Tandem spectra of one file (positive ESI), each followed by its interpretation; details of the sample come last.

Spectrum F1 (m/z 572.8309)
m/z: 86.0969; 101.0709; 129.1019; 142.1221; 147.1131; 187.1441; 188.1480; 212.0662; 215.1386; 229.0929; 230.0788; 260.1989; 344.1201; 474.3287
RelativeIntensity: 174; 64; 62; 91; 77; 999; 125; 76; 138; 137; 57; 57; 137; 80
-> Small ions: 101.0709 C4H9N2O+, 86.0969 C5H12N+. No formula scored well. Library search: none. Observed at 3.9 min.

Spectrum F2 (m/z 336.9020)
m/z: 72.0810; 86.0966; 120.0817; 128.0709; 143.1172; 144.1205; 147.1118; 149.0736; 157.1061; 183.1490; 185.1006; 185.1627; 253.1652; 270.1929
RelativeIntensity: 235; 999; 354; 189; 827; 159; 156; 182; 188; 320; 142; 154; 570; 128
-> Small ions: 86.0966 C5H12N+, 72.0810 C4H10N+. Commonly read as 86.0966 (leucine or isoleucine immonium), though other structures fit. No formula scored well. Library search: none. Observed at 3.9 min.

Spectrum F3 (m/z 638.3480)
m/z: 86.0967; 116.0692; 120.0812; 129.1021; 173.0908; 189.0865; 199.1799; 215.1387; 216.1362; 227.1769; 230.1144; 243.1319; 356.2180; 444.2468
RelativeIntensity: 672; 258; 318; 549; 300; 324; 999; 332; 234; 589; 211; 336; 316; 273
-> Small ions: 116.0692 C5H10NO2+, 86.0967 C5H12N+. Commonly read as 86.0967 (leucine or isoleucine immonium), though other structures fit. No formula scored well. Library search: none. Observed at 3.9 min.

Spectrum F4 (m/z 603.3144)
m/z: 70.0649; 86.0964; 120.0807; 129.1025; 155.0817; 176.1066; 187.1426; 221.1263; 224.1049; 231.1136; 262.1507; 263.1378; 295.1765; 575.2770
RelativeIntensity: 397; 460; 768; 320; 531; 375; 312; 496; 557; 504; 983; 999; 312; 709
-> C29H43N6O8+; most likely C29H42N6O8 as [M+H]+. No structure assigned. Class: Polypeptides. This scan alone may not settle the call. Confidence 0.82. Observed at 4.0 min.
Assigned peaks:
  575.2770 C27H39N6O8+ (C2H4 lost)
  263.1378 C14H19N2O3+
  262.1507 C9H20N5O4+
  187.1426 C9H19N2O2+
  176.1066 C11H14NO+
  155.0817 C7H11N2O2+
  129.1025 C6H13N2O+
  120.0807 C8H10N+
  86.0964 C5H12N+
  70.0649 C4H8N+
Chance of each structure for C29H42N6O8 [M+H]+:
  CC(C)C(NC(=O)C(CO)NC(=O)C1CCCN1C(=O)CN)C(=O)N1CCCC1C(=O)NC(Cc1ccccc1)C(=O)O (in silico) (11%)
  not listed (89%)

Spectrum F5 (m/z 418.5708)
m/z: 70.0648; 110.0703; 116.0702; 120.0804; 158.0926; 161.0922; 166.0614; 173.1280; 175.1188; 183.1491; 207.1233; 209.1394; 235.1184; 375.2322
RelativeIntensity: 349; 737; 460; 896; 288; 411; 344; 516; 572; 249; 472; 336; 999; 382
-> Small ions: 116.0702 C5H10NO2+, 70.0648 C4H8N+. Commonly read as 70.0648 (proline immonium), though other structures fit. No formula scored well. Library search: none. Observed at 4.0 min.

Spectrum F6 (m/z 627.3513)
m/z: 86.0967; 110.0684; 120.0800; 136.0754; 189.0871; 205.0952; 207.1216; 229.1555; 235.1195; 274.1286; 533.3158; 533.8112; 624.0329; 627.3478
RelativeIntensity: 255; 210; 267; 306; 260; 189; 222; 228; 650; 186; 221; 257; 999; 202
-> Small ions: 86.0967 C5H12N+. Commonly read as 86.0967 (leucine or isoleucine immonium), though other structures fit. No formula scored well. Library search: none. Observed at 4.0 min.

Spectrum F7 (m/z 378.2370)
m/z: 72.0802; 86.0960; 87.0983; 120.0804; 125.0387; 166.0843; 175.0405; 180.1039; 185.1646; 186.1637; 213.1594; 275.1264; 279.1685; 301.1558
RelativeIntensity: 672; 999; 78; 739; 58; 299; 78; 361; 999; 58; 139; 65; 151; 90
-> Tentatively Val-Ile-Phe, CCC(C)C(NC(=O)C(N)C(C)C)C(=O)NC(Cc1ccccc1)C(=O)O or a related isomer (C20H31N3O4, [M+H]+). This scan alone may not settle the call. Confidence 0.52. Observed at 4.0 min.
Assigned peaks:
  301.1558 C17H21N2O3+ (C3H11NO lost)
  279.1685 C15H23N2O3+ (C5H9NO lost)
  275.1264 C16H19O4+
  213.1594 C11H21N2O2+
  185.1646 C10H21N2O+
  166.0843 C9H12NO2+
  120.0804 C8H10N+
  86.0960 C5H12N+
  72.0802 C4H10N+
Chance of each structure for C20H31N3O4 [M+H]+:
  Val-Leu-Phe, CC(C)CC(NC(=O)C(N)C(C)C)C(=O)NC(Cc1ccccc1)C(=O)O (17%)
  Val-Ile-Phe, CCC(C)C(NC(=O)C(N)C(C)C)C(=O)NC(Cc1ccccc1)C(=O)O (7%)
  not listed (76%)

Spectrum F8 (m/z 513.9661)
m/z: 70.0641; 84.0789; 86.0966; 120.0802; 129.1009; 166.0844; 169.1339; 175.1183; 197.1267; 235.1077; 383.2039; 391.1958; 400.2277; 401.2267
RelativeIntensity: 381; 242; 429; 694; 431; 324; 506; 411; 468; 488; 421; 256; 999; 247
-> Small ions: 86.0966 C5H12N+, 84.0789 C5H10N+, 70.0641 C4H8N+. Commonly read as 86.0966 (leucine or isoleucine immonium), 84.0789 (lysine or pipecolate immonium), 70.0641 (proline immonium), though other structures fit. No formula scored well. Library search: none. Observed at 4.0 min.

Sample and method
Study organism: Acinonyx jubatus
Instrument: maXis
This injection: method: C18 positive ESI maXis
Data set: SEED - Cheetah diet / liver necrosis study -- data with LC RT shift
